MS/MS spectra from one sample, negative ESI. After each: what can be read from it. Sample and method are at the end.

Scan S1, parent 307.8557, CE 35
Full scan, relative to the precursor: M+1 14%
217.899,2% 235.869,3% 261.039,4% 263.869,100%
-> Reads as inorganic or metal-containing ion. RT = 507 s

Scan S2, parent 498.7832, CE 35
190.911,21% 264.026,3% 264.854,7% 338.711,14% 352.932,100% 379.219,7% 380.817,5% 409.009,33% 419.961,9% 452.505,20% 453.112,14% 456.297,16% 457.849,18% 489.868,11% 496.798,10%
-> Reads as inorganic or metal-containing ion. RT = 507 s

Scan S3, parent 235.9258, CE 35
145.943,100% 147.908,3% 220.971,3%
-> Reads as inorganic or metal-containing ion. RT = 509 s

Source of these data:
Listed for the study as a whole: Petroselinum crispum, blank sample
MS platform: LTQ-FT (Thermo Fisher Scientific)
This injection: cultivar: Paramount; tissue: root; treatment: cultivation shelf grown, 15N labeled
Dataset: LC-MS analysis of parsley
Repository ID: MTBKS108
